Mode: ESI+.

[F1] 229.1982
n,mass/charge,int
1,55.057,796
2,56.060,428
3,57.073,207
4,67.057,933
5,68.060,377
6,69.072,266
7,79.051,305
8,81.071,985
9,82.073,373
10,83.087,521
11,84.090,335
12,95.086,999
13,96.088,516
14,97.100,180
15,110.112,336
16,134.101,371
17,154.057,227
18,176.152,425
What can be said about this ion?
No annotation. RT = 21.9 min

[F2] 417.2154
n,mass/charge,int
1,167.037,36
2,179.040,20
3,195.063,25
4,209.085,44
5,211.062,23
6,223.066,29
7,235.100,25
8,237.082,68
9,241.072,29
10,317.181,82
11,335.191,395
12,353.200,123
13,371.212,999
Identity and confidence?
Candidate ion formulas, none certain: C18H33N4O5S+, score 0.18. Losses from the precursor: CH2O2 to 371.212, CH2O2 + H2O to 353.200. RT = 21.4 min

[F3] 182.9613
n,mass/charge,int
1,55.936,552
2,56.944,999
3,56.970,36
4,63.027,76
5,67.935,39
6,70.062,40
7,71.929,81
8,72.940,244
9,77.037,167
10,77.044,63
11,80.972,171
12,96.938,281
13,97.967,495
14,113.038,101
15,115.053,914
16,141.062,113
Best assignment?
Reads as inorganic or metal-containing ion. Estimated probability 0.80. RT = 21.4 min

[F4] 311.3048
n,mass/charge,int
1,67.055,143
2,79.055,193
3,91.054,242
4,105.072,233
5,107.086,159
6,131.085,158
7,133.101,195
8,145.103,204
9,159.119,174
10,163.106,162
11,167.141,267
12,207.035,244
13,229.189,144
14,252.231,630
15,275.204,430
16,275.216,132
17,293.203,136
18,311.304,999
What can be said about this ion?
By mass alone: 107.086 C8H11+, 79.055 C6H7+, 67.055 C5H7+. RT = 21.5 min

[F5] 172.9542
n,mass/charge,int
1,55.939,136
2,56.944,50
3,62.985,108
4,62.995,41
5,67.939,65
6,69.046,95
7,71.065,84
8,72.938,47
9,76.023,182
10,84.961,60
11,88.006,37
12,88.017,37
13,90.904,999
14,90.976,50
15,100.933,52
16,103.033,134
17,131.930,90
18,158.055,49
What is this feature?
Reads as inorganic or metal-containing ion. Estimated probability 0.80. RT = 21.6 min

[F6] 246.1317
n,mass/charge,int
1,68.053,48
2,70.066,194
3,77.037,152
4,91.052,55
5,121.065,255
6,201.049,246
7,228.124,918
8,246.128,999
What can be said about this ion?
Candidate ion formulas, none certain: C11H20NO5+, score 0.83. If right, neutral C11H19NO5, [M+H]+. If C11H20NO5+: assigned ions: 228.124 C11H18NO4+, 121.065 C8H9O+, 70.066 C4H8N+. RT = 21.6 min

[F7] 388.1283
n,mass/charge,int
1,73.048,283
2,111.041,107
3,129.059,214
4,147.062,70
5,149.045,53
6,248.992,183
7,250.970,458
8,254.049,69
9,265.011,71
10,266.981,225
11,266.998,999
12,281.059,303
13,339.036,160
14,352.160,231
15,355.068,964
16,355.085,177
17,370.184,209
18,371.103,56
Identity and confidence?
Reads as siloxane background ion. Estimated probability 0.95. RT = 21.7 min

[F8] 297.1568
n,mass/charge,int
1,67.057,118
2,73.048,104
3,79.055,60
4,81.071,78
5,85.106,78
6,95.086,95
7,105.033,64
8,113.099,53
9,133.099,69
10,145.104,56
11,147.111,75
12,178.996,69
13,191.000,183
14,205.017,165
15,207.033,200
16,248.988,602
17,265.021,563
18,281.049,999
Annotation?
Reads as siloxane background ion. Estimated probability 0.95. RT = 21.3 min

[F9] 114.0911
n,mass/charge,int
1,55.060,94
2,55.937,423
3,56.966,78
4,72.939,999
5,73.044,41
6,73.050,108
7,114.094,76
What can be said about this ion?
Composition C6H12NO+; not identified further. This ion alone may not settle the call. Some main peaks are unassigned, so the spectrum may be mixed. RT = 22.0 min

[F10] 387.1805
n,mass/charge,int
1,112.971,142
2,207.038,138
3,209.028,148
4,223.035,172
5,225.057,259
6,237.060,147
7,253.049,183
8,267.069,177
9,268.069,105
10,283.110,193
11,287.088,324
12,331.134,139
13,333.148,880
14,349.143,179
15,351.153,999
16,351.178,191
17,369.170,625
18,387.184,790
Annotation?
Ion C22H27O6+, likely [M+H]+ of C22H26O6; structure open. RT = 21.8 min

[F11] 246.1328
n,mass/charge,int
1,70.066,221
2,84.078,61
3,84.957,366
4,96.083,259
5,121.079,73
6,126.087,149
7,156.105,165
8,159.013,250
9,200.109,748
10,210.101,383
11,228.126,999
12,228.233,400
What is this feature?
Best ion formula, uncertain: C11H20NO5+. This spectrum alone may not be enough to confirm it. RT = 22.2 min

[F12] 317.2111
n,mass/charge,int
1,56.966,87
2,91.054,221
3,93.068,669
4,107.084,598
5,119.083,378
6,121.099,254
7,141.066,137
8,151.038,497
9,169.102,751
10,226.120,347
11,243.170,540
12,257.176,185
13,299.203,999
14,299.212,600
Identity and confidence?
Losses from the precursor: H2O to 299.203. By mass alone: 169.102 C13H13+, 91.054 C7H7+. Commonly read as 91.054 (benzyl or tropylium), though other structures fit. RT = 21.1 min

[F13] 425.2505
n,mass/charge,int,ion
1,81.074,23,
2,120.080,28,
3,227.027,38,
4,227.042,38,
5,266.062,125,
6,317.193,45,C14H30NaO6+ loss of C7H8O
7,335.221,608,
8,425.251,999,C21H38NaO7+ (precursor)
Best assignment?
Best ion formula, uncertain: C21H38NaO7+. Estimated probability 0.55. RT = 21.9 min.
Chance of each structure for C21H38O7 [M+Na]+: CCC1OC(=O)C(OC)C(O)C(C)C(O)C(C)CC(C)C(=O)C(C)C(O)C1C 17% | Caperatic acid, CCCCCCCCCCCCCCC(C(=O)O)C(O)(CC(=O)OC)C(=O)O 10% | other 73%

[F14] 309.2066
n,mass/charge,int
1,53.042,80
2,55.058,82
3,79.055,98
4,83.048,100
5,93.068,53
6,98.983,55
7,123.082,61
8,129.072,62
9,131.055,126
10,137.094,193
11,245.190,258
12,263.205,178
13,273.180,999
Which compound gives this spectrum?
Losses from the precursor: CH2O2 + H2O to 245.190. By mass alone: 79.055 C6H7+. RT = 21.7 min

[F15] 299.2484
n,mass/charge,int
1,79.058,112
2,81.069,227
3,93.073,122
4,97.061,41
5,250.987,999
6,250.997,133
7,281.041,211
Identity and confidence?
Best ion formula, uncertain: C18H33O3+. What was isolated is the M+2 isotope of that ion. RT = 21.2 min

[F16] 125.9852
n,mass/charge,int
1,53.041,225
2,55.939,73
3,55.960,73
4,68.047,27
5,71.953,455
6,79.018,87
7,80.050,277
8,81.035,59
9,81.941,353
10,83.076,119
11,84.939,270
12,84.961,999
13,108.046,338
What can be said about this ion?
Losses from the precursor: 3 H2O to 71.953. By mass alone: 79.018 C5H3O+. RT = 21.6 min

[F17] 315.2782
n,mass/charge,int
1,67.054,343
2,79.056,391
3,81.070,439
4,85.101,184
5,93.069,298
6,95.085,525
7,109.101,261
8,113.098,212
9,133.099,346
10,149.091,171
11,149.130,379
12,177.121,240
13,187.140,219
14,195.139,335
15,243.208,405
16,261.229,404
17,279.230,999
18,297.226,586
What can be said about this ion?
By mass alone: 109.101 C8H13+, 95.085 C7H11+, 85.101 C6H13+, 81.070 C6H9+, 67.054 C5H7+. RT = 21.2 min

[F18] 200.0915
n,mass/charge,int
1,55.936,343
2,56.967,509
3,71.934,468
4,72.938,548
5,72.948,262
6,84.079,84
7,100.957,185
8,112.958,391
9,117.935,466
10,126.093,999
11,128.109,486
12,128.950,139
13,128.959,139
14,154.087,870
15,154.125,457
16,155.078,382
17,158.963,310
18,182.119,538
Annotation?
Best ion formula, uncertain: C9H14NO4+. Some main peaks are unassigned, so the spectrum may be mixed. RT = 22.1 min

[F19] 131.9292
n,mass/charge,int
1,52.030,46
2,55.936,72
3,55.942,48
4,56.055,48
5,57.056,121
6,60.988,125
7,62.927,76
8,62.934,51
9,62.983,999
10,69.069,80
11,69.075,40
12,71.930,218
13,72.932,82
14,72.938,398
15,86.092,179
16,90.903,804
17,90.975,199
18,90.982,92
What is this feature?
Reads as inorganic or metal-containing ion. Estimated probability 0.80. RT = 22.1 min

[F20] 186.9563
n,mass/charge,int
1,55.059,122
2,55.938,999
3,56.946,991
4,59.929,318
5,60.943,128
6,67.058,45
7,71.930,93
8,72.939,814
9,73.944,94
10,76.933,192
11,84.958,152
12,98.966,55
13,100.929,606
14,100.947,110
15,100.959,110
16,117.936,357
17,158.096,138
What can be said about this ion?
Reads as inorganic or metal-containing ion. Estimated probability 0.80. RT = 22.1 min

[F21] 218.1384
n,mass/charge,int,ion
1,55.937,61,
2,70.066,120,C4H8N+ loss of C6H12O4
3,81.038,55,
4,83.051,37,
5,84.083,173,
6,110.093,54,
7,116.980,33,
8,126.089,115,
9,128.104,115,
10,138.087,84,
11,156.104,235,
12,172.096,67,
13,182.122,131,
14,200.127,999,C10H18NO3+ loss of H2O
What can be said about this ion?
Best ion formula, uncertain: C10H20NO4+. This spectrum alone may not be enough to confirm it. Estimated probability 0.80. RT = 22.1 min

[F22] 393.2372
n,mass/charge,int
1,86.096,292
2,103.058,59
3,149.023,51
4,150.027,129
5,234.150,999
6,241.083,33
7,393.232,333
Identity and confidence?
Candidate ion formulas, none certain: C21H33N2O5+, score 0.51. If right, neutral C21H32N2O5, [M+H]+. If C21H33N2O5+: assigned ions: 234.150 C14H20NO2+, 149.023 C8H5O3+, 86.096 C5H12N+. RT = 21.4 min

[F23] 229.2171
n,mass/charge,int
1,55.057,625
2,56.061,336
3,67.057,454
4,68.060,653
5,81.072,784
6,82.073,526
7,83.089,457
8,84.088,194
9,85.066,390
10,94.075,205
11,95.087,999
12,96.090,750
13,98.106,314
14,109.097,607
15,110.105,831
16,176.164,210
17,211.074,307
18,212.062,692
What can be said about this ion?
By mass alone: 85.066 C5H9O+. RT = 21.8 min

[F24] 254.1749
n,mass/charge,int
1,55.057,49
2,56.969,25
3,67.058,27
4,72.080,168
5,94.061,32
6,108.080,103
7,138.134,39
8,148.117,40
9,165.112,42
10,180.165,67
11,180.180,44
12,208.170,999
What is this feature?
Candidate ion formulas, none certain: C14H24NO3+, score 0.78. If right, neutral C14H23NO3, [M+H]+. If C14H24NO3+: fragment formulas: 208.170 C13H22NO+, 108.080 C7H10N+. Losses from the precursor: CH2O2 to 208.170. RT = 22.1 min

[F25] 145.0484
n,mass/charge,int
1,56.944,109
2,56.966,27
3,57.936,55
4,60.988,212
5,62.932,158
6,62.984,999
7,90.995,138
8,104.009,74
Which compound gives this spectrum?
Composition C6H9O4+; not identified further. Some main peaks are unassigned, so the spectrum may be mixed. RT = 22.2 min

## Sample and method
Source given for the study: vinegar
MS platform: Agilent 5977B,  TripleTOF5600
Sample: material: commercial vinegar
Study: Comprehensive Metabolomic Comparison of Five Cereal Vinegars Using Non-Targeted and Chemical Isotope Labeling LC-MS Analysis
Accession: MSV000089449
